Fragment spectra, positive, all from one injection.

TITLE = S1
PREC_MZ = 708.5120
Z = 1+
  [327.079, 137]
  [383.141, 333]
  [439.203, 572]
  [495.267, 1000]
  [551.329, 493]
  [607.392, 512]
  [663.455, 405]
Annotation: Likely siloxane background ion. This scan alone may not settle the call. Estimated probability 0.93. tR 701 s.

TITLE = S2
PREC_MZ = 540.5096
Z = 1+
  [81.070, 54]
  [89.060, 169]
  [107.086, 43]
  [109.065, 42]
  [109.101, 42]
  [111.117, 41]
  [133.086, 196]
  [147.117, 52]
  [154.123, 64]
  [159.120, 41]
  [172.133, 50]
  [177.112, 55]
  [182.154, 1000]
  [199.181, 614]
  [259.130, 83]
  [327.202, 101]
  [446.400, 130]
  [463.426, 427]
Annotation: Small ions: 172.133 C9H18NO2+, 147.117 C11H15+, 133.086 C6H13O3+, 89.060 C4H9O2+, 81.070 C6H9+. Often a marker: 133.086 (polyethylene glycol unit), 89.060 (polyethylene glycol unit); isomers are possible. tR 698 s.

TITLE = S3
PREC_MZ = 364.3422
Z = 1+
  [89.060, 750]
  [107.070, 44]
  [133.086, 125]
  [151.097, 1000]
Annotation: [M+NH4]+ of C20H42O4; a weak lead is 2-[2-(2-tetradecoxyethoxy)ethoxy]ethanol, CCCCCCCCCCCCCCOCCOCCOCCO or something close to it. Class: Organooxygen compounds. Estimated probability 0.60. tR 682 s.
Possible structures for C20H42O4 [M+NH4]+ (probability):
- 2-[2-(2-tetradecoxyethoxy)ethoxy]ethanol, CCCCCCCCCCCCCCOCCOCCOCCO: 0.60
- none of these: 0.40
Annotated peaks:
- 151.097: C6H15O4+
- 107.070: C4H11O3+

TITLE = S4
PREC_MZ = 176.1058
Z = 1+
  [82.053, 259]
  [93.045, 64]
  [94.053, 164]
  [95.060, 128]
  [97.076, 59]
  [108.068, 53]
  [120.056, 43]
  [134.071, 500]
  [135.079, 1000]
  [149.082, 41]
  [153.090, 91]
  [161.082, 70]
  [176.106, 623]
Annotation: Small ions: 161.082 C8H9N4+, 134.071 C7H8N3+. tR 694 s.

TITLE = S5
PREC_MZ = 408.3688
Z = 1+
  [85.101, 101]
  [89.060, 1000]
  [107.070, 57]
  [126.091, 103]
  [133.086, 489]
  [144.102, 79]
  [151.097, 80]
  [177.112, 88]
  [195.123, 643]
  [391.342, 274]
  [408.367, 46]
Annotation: [M+NH4]+ of C22H46O5; a weak lead is 2-[2-[2-(2-tetradecoxyethoxy)ethoxy]ethoxy]ethanol, CCCCCCCCCCCCCCOCCOCCOCCOCCO or something close to it. Class: Organooxygen compounds. Estimated probability 0.68. tR 687 s.
Possible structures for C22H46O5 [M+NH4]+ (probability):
- 2-[2-[2-(2-tetradecoxyethoxy)ethoxy]ethoxy]ethanol, CCCCCCCCCCCCCCOCCOCCOCCOCCO: 0.68
- none of these: 0.32
Annotated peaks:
- 408.367: C22H50NO5+ precursor
- 391.342: C22H47O5+
- 195.123: C8H19O5+
- 151.097: C6H15O4+
- 107.070: C4H11O3+
- 85.101: C6H13+

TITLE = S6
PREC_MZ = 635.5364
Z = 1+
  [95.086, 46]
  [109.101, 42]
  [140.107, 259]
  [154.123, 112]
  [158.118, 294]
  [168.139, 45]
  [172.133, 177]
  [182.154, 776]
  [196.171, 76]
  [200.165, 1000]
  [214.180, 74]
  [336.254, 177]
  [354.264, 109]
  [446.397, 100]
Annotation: Ranked ion formulas (unconfirmed): C38H71N2O5+ (score 0.71, explains 96%). Under C38H71N2O5+: peaks explained: 354.264 C20H36NO4+, 336.254 C20H34NO3+, 214.180 C12H24NO2+, 200.165 C11H22NO2+, 196.171 C12H22NO+, 182.154 C11H20NO+, 172.133 C9H18NO2+, 168.139 C10H18NO+, 158.118 C8H16NO2+, 154.123 C9H16NO+, 140.107 C8H14NO+, 109.101 C8H13+, 95.086 C7H11+. tR 694 s.

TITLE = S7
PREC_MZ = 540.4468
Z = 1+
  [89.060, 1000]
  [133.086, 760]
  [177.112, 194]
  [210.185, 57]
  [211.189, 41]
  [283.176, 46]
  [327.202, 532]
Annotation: [M+NH4]+ of C28H58O8; a weak lead is CCCCCCCCCCCCCCOCCOCCOCCOCCOCCOCCOCCO or something close to it. Class: Organooxygen compounds. Estimated probability 0.60. tR 679 s.
Possible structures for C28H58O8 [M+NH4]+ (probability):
- CCCCCCCCCCCCCCOCCOCCOCCOCCOCCOCCOCCO: 0.60
- none of these: 0.40
Annotated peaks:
- 327.202: C14H31O8+
- 283.176: C12H27O7+
- 210.185: C13H24NO+

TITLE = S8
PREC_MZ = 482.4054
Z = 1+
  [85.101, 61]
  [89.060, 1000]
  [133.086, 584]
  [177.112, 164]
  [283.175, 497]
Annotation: Likely formula C25H52O7 ([M+NH4]+, ion C25H56NO7+). Class: Organooxygen compounds. Estimated probability 0.88. tR 668 s.
Possible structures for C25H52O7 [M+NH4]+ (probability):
- CCCCCCCCCCCCCOCCOCCOCCOCCOCCOCCO: 0.27
- CCCCCCCCCCCC(C)OCCOCCOCCOCCOCCOCCO (in silico): 0.08
- none of these: 0.65
Annotated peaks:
- 283.175: C12H27O7+
- 85.101: C6H13+

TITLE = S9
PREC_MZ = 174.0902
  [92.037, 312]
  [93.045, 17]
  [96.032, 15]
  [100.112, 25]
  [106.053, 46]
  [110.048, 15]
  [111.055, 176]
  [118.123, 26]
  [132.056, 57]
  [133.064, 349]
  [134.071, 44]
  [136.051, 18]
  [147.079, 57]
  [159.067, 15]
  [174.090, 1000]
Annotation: Losses from the precursor: HCN to 147.079. Small ions: 134.071 C7H8N3+, 132.056 C7H6N3+, 100.112 C6H14N+. tR 695 s.

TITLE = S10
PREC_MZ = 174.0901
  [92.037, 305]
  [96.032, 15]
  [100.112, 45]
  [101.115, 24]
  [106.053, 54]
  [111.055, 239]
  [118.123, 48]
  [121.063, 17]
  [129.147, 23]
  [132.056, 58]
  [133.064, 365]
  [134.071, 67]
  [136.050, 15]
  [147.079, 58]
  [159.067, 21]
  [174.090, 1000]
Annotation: Losses from the precursor: HCN to 147.079. Small ions: 159.067 C8H7N4+, 134.071 C7H8N3+, 132.056 C7H6N3+, 100.112 C6H14N+. tR 684 s.

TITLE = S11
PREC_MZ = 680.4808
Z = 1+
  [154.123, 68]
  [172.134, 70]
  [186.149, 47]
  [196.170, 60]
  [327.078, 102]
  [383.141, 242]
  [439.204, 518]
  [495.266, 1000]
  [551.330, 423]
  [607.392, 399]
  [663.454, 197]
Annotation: Likely Tris(2,4-di-tert-butylphenyl)phosphate, CC(C)(C)c1ccc(OP(=O)(Oc2ccc(C(C)(C)C)cc2C(C)(C)C)Oc2ccc(C(C)(C)C)cc2C(C)(C)C)c(C(C)(C)C)c1 (C42H63O4P, [M+NH4]+). Class: Organic phosphoric acids and derivatives. Estimated probability 0.83. tR 702 s.
Possible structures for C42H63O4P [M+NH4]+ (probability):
- Tris(2,4-di-tert-butylphenyl)phosphate, CC(C)(C)c1ccc(OP(=O)(Oc2ccc(C(C)(C)C)cc2C(C)(C)C)Oc2ccc(C(C)(C)C)cc2C(C)(C)C)c(C(C)(C)C)c1: 0.83
- none of these: 0.17
Annotated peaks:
- 663.454: C42H64O4P+
- 607.392: C38H56O4P+
- 551.330: C34H48O4P+
- 495.266: C30H40O4P+
- 439.204: C26H32O4P+
- 383.141: C22H24O4P+
- 327.078: C18H16O4P+
- 196.170: C12H22NO+
- 154.123: C9H16NO+

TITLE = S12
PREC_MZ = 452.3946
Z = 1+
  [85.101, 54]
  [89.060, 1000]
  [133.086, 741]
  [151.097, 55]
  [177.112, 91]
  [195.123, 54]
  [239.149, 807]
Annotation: Likely CCCCCCCCCCCCCCOCCOCCOCCOCCOCCO or a close isomer (C24H50O6, [M+NH4]+). Class: Organooxygen compounds. Estimated probability 0.75. tR 680 s.
Possible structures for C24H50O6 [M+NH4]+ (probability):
- CCCCCCCCCCCCCCOCCOCCOCCOCCOCCO: 0.75
- none of these: 0.25
Annotated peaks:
- 239.149: C10H23O6+
- 195.123: C8H19O5+
- 151.097: C6H15O4+
- 85.101: C6H13+

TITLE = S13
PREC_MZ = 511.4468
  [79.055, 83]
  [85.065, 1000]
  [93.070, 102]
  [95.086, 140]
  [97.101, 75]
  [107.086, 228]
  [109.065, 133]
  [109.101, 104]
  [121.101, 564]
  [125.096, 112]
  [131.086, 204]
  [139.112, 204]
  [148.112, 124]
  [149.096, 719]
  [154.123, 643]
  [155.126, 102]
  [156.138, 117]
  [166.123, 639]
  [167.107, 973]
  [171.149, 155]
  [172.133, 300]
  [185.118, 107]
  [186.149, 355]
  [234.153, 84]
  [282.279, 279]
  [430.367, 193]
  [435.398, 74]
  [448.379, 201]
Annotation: Ion formula probably C30H59N2O4+. Estimated probability 0.65. tR 681 s.
Annotated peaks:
- 448.379: C28H50NO3+
- 430.367: C28H48NO2+
- 282.279: C18H36NO+
- 186.149: C10H20NO2+
- 185.118: C10H17O3+
- 172.133: C9H18NO2+
- 171.149: C9H19N2O+
- 167.107: C10H15O2+
- 166.123: C10H16NO+
- 156.138: C9H18NO+
- 154.123: C9H16NO+
- 149.096: C10H13O+
- 148.112: C10H14N+
- 139.112: C9H15O+
- 131.086: C10H11+
- 125.096: C8H13O+
- 121.101: C9H13+
- 109.101: C8H13+
- 109.065: C7H9O+
- 107.086: C8H11+
- 97.101: C7H13+
- 95.086: C7H11+
- 93.070: C7H9+
- 85.065: C5H9O+
- 79.055: C6H7+

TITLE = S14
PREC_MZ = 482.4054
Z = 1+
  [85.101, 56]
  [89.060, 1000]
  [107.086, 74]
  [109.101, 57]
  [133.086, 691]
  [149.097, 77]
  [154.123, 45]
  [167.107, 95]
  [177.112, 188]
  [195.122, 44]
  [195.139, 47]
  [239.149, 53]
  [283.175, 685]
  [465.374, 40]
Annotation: Likely formula C25H52O7 ([M+NH4]+, ion C25H56NO7+). Class: Organooxygen compounds. Estimated probability 0.89. tR 674 s.
Possible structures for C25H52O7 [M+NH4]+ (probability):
- CCCCCCCCCCCCCOCCOCCOCCOCCOCCOCCO: 0.28
- CCCCCCCCCCCC(C)OCCOCCOCCOCCOCCOCCO (in silico): 0.06
- none of these: 0.66
Annotated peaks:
- 283.175: C12H27O7+
- 239.149: C10H23O6+
- 195.139: C12H19O2+
- 195.122: C8H19O5+
- 167.107: C10H15O2+
- 154.123: C9H16NO+
- 149.097: C10H13O+
- 109.101: C8H13+
- 107.086: C8H11+
- 85.101: C6H13+

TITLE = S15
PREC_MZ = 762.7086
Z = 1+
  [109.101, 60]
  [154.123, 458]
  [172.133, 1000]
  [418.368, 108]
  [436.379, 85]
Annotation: Small ions: 172.133 C9H18NO2+, 154.123 C9H16NO+, 109.101 C8H13+. tR 675 s.

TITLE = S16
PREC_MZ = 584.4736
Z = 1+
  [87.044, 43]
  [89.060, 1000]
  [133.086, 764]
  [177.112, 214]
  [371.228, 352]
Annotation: [M+NH4]+ of C30H62O9; a weak lead is CCCCCCCCCCCCCCOCCOCCOCCOCCOCCOCCOCCOCCO or something close to it. Class: Organooxygen compounds. Estimated probability 0.60. tR 679 s.
Possible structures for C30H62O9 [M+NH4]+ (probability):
- CCCCCCCCCCCCCCOCCOCCOCCOCCOCCOCCOCCOCCO: 0.60
- none of these: 0.40
Annotated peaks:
- 371.228: C16H35O9+
- 177.112: C8H17O4+
- 133.086: C6H13O3+
- 89.060: C4H9O2+
- 87.044: C4H7O2+

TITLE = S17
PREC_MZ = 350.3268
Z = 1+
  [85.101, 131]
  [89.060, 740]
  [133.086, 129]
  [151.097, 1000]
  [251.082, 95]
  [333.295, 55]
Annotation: [M+NH4]+ of C19H40O4; a weak lead is 2-[2-(2-tridecoxyethoxy)ethoxy]ethanol, CCCCCCCCCCCCCOCCOCCOCCO or something close to it. Class: Organooxygen compounds. Estimated probability 0.58. tR 675 s.
Possible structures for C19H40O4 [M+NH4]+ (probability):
- 2-[2-(2-tridecoxyethoxy)ethoxy]ethanol, CCCCCCCCCCCCCOCCOCCOCCO: 0.58
- none of these: 0.42
Annotated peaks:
- 151.097: C6H15O4+
- 85.101: C6H13+

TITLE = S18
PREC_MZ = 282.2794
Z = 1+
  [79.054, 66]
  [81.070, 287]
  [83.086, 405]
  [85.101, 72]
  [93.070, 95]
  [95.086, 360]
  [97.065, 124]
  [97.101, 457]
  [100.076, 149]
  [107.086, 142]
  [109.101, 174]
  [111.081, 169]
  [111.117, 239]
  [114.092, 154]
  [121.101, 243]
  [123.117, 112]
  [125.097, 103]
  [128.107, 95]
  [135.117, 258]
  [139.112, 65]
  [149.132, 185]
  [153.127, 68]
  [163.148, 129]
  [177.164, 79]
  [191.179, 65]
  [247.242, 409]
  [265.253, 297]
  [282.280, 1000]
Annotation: Tentatively the lipid FA 18:1 amide (C18H35NO, [M+H]+). Estimated probability 0.64. tR 688 s.
Annotated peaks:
- 282.280: C18H36NO+ precursor
- 265.253: C18H33O+
- 247.242: C18H31+
- 153.127: C10H17O+
- 149.132: C11H17+
- 139.112: C9H15O+
- 135.117: C10H15+
- 128.107: C7H14NO+
- 125.097: C8H13O+
- 123.117: C9H15+
- 121.101: C9H13+
- 114.092: C6H12NO+
- 111.117: C8H15+
- 111.081: C7H11O+
- 109.101: C8H13+
- 107.086: C8H11+
- 100.076: C5H10NO+
- 97.101: C7H13+
- 97.065: C6H9O+
- 95.086: C7H11+
- 93.070: C7H9+
- 85.101: C6H13+
- 83.086: C6H11+
- 81.070: C6H9+
- 79.054: C6H7+

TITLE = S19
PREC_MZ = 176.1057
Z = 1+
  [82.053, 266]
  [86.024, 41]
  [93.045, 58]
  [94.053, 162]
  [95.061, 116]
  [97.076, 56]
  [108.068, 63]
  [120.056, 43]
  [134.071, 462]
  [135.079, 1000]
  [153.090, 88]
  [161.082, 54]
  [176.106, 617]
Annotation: Small ions: 161.082 C8H9N4+, 134.071 C7H8N3+. tR 683 s.

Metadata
Source given for the study: environmental samples
MS platform: Q Exactive
Preparation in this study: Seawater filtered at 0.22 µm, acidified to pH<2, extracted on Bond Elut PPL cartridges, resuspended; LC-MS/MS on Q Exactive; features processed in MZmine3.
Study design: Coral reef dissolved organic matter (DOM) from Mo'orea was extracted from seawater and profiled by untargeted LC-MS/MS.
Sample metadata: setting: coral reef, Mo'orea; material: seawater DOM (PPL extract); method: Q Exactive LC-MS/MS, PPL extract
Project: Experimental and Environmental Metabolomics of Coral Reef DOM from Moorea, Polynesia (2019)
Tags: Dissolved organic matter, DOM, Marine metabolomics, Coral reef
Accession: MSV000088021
